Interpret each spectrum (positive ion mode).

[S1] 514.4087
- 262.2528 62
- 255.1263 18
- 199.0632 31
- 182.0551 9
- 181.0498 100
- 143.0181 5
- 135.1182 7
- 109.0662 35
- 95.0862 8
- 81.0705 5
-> Fragments with one fitting formula: 95.0862 C7H11+, 81.0705 C6H9+. Observed at 379 s.

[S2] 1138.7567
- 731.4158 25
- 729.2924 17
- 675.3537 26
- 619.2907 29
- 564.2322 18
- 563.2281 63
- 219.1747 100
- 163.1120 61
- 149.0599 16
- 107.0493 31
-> Ion formula probably C69H104NO12+. Observed at 379 s.
Peak formulas, by exact mass: 107.0493 = C7H7O+; 149.0599 = C9H9O2+; 163.1120 = C11H15O+; 219.1747 = C15H23O+; 675.3537 = C40H51O9+; 729.2924 = C41H45O12+; 731.4158 = C44H59O9+
Structure candidates for C69H100O12 [M+NH4]+, most likely first: CC(C)(C)c1cc(CCC(=O)OC(OC(=O)CCc2cc(C(C)(C)C)c(O)c(C(C)(C)C)c2)(OC(=O)CCc2cc(C(C)(C)C)c(O)c(C(C)(C)C)c2)OC(=O)CCc2cc(C(C)(C)C)c(O)c(C(C)(C)C)c2)cc(C(C)(C)C)c1O (0.11); CC(C)(C)c1cc(CCC(=O)OCC(COC(=O)CCc2cc(C(C)(C)C)c(O)c(C(C)(C)C)c2)(COC(=O)CCc2cc(C(C)(C)C)c(O)c(C(C)(C)C)c2)COC(=O)CCc2cc(C(C)(C)C)c(O)c(C(C)(C)C)c2)ccc1O (0.09); something else (0.80)

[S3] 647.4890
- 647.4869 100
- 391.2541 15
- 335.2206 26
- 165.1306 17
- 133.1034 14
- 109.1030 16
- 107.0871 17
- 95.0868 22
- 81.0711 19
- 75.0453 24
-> Not annotated. Observed at 379 s.

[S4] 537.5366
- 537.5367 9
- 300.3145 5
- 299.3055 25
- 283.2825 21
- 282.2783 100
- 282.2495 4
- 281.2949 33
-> [M+H]+ of C34H68N2O2; a weak lead is N-[2-(hexadecanoylamino)ethyl]hexadecanamide, CCCCCCCCCCCCCCCC(=O)NCCNC(=O)CCCCCCCCCCCCCCC or something close to it. Class: Fatty Acyls. Observed at 379 s.
Peak formulas, by exact mass: 281.2949 = C18H37N2+; 282.2783 = C18H36NO+; 299.3055 = C18H39N2O+; 537.5367 = C34H69N2O2+ precursor
Structure candidates for C34H68N2O2 [M+H]+, most likely first: N-[2-(hexadecanoylamino)ethyl]hexadecanamide, CCCCCCCCCCCCCCCC(=O)NCCNC(=O)CCCCCCCCCCCCCCC (0.68); something else (0.32)

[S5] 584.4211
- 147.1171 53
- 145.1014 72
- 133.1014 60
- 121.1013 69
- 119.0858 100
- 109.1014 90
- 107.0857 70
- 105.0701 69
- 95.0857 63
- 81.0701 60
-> Fragments with one fitting formula: 147.1171 C11H15+, 145.1014 C11H13+, 133.1014 C10H13+, 119.0858 C9H11+, 109.1014 C8H13+, 107.0857 C8H11+, 105.0701 C8H9+, 95.0857 C7H11+, 81.0701 C6H9+. Observed at 379 s.

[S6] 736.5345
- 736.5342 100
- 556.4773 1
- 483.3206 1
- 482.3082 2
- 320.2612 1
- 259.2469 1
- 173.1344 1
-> The ion is C40H75NNaO9+. This scan alone may not settle the call. Observed at 380 s.

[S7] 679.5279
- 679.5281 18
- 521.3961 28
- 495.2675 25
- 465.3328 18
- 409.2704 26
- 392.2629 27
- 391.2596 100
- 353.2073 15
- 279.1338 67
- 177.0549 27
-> Tentative formulas, best first: C39H71N2O7+ (score 0.09, explains 77%). Observed at 380 s.

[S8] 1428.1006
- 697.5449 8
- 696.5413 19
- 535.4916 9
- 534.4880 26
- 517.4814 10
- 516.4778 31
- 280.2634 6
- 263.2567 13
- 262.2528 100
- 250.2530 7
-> Tentatively the lipid HexCer 34:2;O3 (C40H75NO9, [2M+H]+). This ion alone may not settle the call. Observed at 381 s.
Peak formulas, by exact mass: 250.2530 = C17H32N+; 262.2528 = C18H32N+; 280.2634 = C18H34NO+; 516.4778 = C34H62NO2+

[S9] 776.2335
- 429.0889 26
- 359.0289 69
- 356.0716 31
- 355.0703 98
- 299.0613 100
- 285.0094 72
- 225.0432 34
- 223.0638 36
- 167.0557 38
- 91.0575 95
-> Reads as siloxane background ion. Observed at 382 s.

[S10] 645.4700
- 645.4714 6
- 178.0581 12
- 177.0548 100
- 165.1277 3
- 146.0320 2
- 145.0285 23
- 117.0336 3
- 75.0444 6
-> Ion formula probably C37H66NaO7+. Observed at 382 s.
Peak formulas, by exact mass: 75.0444 = C3H7O2+; 145.0285 = C9H5O2+; 177.0548 = C10H9O3+; 645.4714 = C37H66NaO7+ precursor

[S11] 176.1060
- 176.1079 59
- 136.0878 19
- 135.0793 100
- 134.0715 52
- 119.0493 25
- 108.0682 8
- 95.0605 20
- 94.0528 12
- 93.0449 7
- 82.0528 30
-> Ion formula probably C11H14NO+. This scan alone may not settle the call. Observed at 382 s.

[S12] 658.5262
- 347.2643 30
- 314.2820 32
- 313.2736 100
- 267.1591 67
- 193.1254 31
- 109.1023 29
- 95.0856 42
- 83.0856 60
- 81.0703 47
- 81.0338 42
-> Ion formula probably C37H72NO8+. Observed at 383 s.
Peak formulas, by exact mass: 81.0338 = C5H5O+; 81.0703 = C6H9+; 83.0856 = C6H11+; 95.0856 = C7H11+; 109.1023 = C8H13+; 267.1591 = C15H23O4+; 313.2736 = C19H37O3+

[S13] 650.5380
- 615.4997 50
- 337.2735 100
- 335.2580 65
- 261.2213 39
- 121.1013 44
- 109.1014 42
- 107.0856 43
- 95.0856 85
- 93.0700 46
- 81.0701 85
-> Ion formula probably C39H72NO6+. Observed at 383 s.
Peak formulas, by exact mass: 81.0701 = C6H9+; 93.0700 = C7H9+; 95.0856 = C7H11+; 107.0856 = C8H11+; 109.1014 = C8H13+; 261.2213 = C18H29O+; 335.2580 = C21H35O3+; 337.2735 = C21H37O3+; 615.4997 = C39H67O5+ (loss of H2O + NH3)

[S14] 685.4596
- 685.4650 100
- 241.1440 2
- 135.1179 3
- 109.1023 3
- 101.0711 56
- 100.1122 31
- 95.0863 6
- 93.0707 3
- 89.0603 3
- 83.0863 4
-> Fragments with one fitting formula: 101.0711 C4H9N2O+, 100.1122 C6H14N+, 95.0863 C7H11+, 89.0603 C4H9O2+, 83.0863 C6H11+. Observed at 383 s.

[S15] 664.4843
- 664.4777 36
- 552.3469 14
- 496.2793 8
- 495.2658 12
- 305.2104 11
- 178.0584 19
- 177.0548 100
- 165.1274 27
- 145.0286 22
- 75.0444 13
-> Fragments with one fitting formula: 75.0444 C3H7O2+. Observed at 383 s.

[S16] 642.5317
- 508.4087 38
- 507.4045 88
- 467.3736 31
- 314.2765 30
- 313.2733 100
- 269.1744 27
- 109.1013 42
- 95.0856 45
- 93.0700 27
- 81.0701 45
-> Ion formula probably C37H72NO7+. Observed at 384 s.
Peak formulas, by exact mass: 81.0701 = C6H9+; 93.0700 = C7H9+; 95.0856 = C7H11+; 109.1013 = C8H13+; 269.1744 = C15H25O4+; 313.2733 = C19H37O3+; 467.3736 = C28H51O5+

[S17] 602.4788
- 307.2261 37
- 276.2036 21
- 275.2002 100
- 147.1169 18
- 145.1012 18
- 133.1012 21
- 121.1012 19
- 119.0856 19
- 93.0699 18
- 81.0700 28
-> Ion formula probably C37H64NO5+. Observed at 384 s.
Peak formulas, by exact mass: 81.0700 = C6H9+; 93.0699 = C7H9+; 119.0856 = C9H11+; 133.1012 = C10H13+; 145.1012 = C11H13+; 147.1169 = C11H15+; 275.2002 = C18H27O2+; 307.2261 = C19H31O3+

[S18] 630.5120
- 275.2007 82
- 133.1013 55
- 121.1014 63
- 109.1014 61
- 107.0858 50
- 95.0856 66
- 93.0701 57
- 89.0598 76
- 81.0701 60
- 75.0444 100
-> Ion C39H68NO5+, likely [M+NH4]+ of C39H64O5; structure open. Observed at 384 s.
Peak formulas, by exact mass: 75.0444 = C3H7O2+; 81.0701 = C6H9+; 93.0701 = C7H9+; 95.0856 = C7H11+; 107.0858 = C8H11+; 109.1014 = C8H13+; 133.1013 = C10H13+; 275.2007 = C18H27O2+

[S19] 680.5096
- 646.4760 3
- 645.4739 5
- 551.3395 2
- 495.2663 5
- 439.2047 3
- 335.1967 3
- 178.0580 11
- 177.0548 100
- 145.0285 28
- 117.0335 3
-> Ion formula probably C37H71NNaO8+. This ion alone may not settle the call. Observed at 385 s.
Peak formulas, by exact mass: 145.0285 = C9H5O2+; 177.0548 = C10H9O3+

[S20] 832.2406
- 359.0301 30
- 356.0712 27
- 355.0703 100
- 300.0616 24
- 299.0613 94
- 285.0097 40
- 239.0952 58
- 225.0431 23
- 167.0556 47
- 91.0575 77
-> Reads as siloxane background ion. Observed at 385 s.

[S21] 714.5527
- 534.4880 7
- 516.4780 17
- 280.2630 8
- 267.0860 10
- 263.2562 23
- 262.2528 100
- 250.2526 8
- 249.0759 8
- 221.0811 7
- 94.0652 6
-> Tentatively the lipid HexCer 34:2;O3 (C40H75NO9, [M+H]+). This scan alone may not settle the call. Observed at 385 s.
Peak formulas, by exact mass: 94.0652 = C6H8N+; 221.0811 = C12H13O4+; 249.0759 = C13H13O5+; 250.2526 = C17H32N+; 262.2528 = C18H32N+; 267.0860 = C13H15O6+; 280.2630 = C18H34NO+; 516.4780 = C34H62NO2+; 534.4880 = C34H64NO3+

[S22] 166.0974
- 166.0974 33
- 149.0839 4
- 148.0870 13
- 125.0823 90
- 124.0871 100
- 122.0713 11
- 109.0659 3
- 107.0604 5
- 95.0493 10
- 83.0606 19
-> Ion C8H12N3O+, likely [M+H]+ of C8H11N3O; structure open. Observed at 386 s.
Peak formulas, by exact mass: 83.0606 = C4H7N2+ (loss of C4H5NO); 95.0493 = C6H7O+ (loss of C2H5N3); 107.0604 = C6H7N2+ (loss of C2H5NO); 122.0713 = C6H8N3+ (loss of C2H4O); 124.0871 = C6H10N3+ (loss of C2H2O); 148.0870 = C8H10N3+ (loss of H2O); 166.0974 = C8H12N3O+ precursor
Structure candidates for C8H11N3O [M+H]+, most likely first: N-(2,5-dimethylpyrimidin-4-yl)acetamide, CC(=O)Nc1nc(C)ncc1C (in silico) (0.09); CC(=O)Nc1cnc(C)nc1C (in silico) (0.04); CC(=O)Nc1nc(C)cnc1C (in silico) (0.04); something else (0.83)

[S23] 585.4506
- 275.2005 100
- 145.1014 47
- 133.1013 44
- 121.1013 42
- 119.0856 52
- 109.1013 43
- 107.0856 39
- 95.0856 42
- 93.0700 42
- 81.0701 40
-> Ion formula probably C37H61O5+. Observed at 386 s.
Peak formulas, by exact mass: 81.0701 = C6H9+; 93.0700 = C7H9+; 95.0856 = C7H11+; 107.0856 = C8H11+; 109.1013 = C8H13+; 119.0856 = C9H11+; 133.1013 = C10H13+; 145.1014 = C11H13+; 275.2005 = C18H27O2+

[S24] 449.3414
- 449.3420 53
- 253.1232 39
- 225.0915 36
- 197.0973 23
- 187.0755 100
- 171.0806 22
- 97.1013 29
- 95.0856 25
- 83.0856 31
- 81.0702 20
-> Ion formula probably C31H45O2+. Class: Prenol lipids. Observed at 386 s.
Peak formulas, by exact mass: 81.0702 = C6H9+; 83.0856 = C6H11+; 95.0856 = C7H11+; 97.1013 = C7H13+; 171.0806 = C12H11O+; 187.0755 = C12H11O2+; 197.0973 = C14H13O+; 225.0915 = C15H13O2+; 253.1232 = C17H17O2+; 449.3420 = C31H45O2+ precursor
Structure candidates, most likely first: CC(=CCC1=C(C)C(=O)c2ccccc2C1=O)CCC=C(C)CCCC(C)CCCC(C)C as [M+H]+ (0.30); CC1=C(C=CC(C)(O)CCCC(C)CCCC(C)CCCC(C)C)C(=O)c2ccccc2C1=O as [M+H-H2O]+ (0.04); something else (0.66)

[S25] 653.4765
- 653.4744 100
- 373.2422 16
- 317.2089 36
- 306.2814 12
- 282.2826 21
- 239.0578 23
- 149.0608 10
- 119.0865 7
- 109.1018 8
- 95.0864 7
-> Ion formula probably C39H66NaO6+. This scan alone may not settle the call. Observed at 387 s.

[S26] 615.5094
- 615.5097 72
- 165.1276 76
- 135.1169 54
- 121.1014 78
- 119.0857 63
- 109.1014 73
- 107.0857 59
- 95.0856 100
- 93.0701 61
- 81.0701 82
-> Fragments with one fitting formula: 135.1169 C10H15+, 119.0857 C9H11+, 109.1014 C8H13+, 107.0857 C8H11+, 95.0856 C7H11+, 93.0701 C7H9+, 81.0701 C6H9+. Tentative formulas, best first: C38H67N2O4+ (score 0.47, explains 96%). Observed at 389 s.

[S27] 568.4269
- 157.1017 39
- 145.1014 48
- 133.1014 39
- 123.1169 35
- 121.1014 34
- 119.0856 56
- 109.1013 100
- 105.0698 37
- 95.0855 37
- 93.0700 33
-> Fragments with one fitting formula: 157.1017 C12H13+, 145.1014 C11H13+, 133.1014 C10H13+, 123.1169 C9H15+, 119.0856 C9H11+, 109.1013 C8H13+, 105.0698 C8H9+, 95.0855 C7H11+, 93.0700 C7H9+. Tentative formulas, best first: C38H54N3O+ (score 0.09, explains 96%). Observed at 390 s.

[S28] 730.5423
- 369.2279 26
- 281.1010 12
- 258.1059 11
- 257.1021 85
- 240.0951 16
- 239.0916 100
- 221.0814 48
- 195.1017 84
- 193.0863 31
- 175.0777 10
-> Ion formula probably C40H77NO8P+. This scan alone may not settle the call. Observed at 391 s.
Peak formulas, by exact mass: 193.0863 = C11H13O3+; 195.1017 = C11H15O3+; 221.0814 = C12H13O4+; 239.0916 = C12H15O5+

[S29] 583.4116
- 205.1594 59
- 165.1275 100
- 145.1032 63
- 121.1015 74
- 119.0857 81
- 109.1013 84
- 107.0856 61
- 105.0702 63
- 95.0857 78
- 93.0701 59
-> Ion formula probably C40H55O3+. Class: Prenol lipids. This scan alone may not settle the call. Observed at 392 s.
Peak formulas, by exact mass: 93.0701 = C7H9+; 95.0857 = C7H11+; 105.0702 = C8H9+; 107.0856 = C8H11+; 109.1013 = C8H13+; 119.0857 = C9H11+; 165.1275 = C11H17O+; 205.1594 = C14H21O+

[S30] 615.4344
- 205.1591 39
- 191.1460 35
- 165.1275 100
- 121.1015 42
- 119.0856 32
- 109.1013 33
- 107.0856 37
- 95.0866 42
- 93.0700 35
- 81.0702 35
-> Fragments with one fitting formula: 119.0856 C9H11+, 109.1013 C8H13+, 107.0856 C8H11+, 93.0700 C7H9+, 81.0702 C6H9+. Observed at 392 s.

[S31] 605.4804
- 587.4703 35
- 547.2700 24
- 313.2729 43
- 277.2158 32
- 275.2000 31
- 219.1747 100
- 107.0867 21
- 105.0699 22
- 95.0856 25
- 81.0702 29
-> Ion formula probably C37H65O6+. Observed at 393 s.
Peak formulas, by exact mass: 81.0702 = C6H9+; 95.0856 = C7H11+; 105.0699 = C8H9+; 219.1747 = C15H23O+; 275.2000 = C18H27O2+; 277.2158 = C18H29O2+; 313.2729 = C19H37O3+; 587.4703 = C37H63O5+ (loss of H2O)

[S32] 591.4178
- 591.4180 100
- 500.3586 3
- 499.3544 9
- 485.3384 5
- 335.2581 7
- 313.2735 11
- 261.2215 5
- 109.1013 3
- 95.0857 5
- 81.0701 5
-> Ion C40H56NaO2+, likely [M+Na]+ of C40H56O2; structure open. Class: Prenol lipids. This ion alone may not settle the call. Observed at 396 s.
Peak formulas, by exact mass: 81.0701 = C6H9+; 95.0857 = C7H11+; 109.1013 = C8H13+; 261.2215 = C18H29O+; 485.3384 = C32H46NaO2+; 499.3544 = C33H48NaO2+ (loss of C7H8); 591.4180 = C40H56NaO2+ precursor

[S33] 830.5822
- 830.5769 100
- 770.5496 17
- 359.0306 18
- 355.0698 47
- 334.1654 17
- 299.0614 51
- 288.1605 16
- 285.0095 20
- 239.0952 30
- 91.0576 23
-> No annotation. Observed at 397 s.

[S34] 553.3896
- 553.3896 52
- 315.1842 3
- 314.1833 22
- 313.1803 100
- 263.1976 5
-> Ion C30H58NaO5S+, likely [M+Na]+ of C30H58O5S; structure open. Observed at 397 s.
Peak formulas, by exact mass: 263.1976 = C15H28NaO2+; 313.1803 = C15H30NaO3S+; 553.3896 = C30H58NaO5S+ precursor
Structure candidates for C30H58O5S [M+Na]+, most likely first: Didodecyl 3,3'-sulphinylbispropionate, CCCCCCCCCCCCOC(=O)CC[S+]([O-])CCC(=O)OCCCCCCCCCCCC (0.37); something else (0.63)

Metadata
Organism: Zea mays
MS platform: Q-Exactive
Study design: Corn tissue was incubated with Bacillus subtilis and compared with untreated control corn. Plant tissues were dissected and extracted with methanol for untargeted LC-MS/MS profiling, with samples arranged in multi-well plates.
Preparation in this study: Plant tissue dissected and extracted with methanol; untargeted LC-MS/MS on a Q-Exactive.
Treatment: untreated control
Extract: methanol
Material: corn plant tissue
Dataset: Corn-Bacillus Interaction V
Accession: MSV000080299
